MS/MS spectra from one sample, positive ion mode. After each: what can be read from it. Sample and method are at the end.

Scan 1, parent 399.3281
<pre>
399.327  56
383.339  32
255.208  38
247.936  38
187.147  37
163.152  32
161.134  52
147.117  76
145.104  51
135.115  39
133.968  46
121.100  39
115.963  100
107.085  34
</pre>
Ion formula probably C27H43O2+. Retention 5.9 min.

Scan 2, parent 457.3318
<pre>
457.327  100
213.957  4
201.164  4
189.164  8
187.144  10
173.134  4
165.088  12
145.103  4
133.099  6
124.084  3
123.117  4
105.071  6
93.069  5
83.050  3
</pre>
Ion formula probably C27H46NaO4+. Retention 5.9 min.

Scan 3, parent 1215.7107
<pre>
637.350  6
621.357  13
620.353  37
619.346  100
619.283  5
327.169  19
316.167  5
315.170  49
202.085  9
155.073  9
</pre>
Ion formula probably C66H96N8NaO12+. Much of the strong signal is not assigned to this ion. Retention 5.5 min.

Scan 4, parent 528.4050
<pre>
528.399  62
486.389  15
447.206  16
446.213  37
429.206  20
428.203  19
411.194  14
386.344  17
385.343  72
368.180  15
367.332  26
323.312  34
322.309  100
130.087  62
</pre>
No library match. No formula scored well. Mass differences fit C2H2O to 486.389. By mass alone: 130.087 C6H12NO2+. Retention 6.0 min.

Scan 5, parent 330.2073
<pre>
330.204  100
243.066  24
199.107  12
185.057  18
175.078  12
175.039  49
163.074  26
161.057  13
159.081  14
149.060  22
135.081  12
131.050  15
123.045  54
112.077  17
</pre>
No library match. No formula scored well. Retention 5.6 min.

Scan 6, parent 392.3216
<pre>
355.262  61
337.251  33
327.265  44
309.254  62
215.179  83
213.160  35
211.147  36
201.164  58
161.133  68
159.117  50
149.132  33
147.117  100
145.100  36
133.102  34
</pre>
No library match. No formula scored well. By mass alone: 159.117 C12H15+, 149.132 C11H17+, 147.117 C11H15+. Retention 5.8 min.

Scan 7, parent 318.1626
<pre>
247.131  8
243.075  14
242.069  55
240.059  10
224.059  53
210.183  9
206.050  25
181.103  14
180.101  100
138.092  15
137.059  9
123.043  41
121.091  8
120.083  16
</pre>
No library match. No formula scored well. Retention 5.5 min.

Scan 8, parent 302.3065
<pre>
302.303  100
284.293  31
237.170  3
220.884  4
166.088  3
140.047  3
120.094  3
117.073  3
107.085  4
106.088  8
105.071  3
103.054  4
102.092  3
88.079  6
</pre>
Ion C18H40NO2+, likely [M+H]+ of C18H39NO2; structure open. Retention 5.8 min.

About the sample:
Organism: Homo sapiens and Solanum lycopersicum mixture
MS platform: maXis
Run details: extract: 70/30 methanol/water, SPE Oasis HLB; serum percent: 0; material: mixture of human serum (NIST SRM 1950), human fecal extracts and tomato seedling extract
Study: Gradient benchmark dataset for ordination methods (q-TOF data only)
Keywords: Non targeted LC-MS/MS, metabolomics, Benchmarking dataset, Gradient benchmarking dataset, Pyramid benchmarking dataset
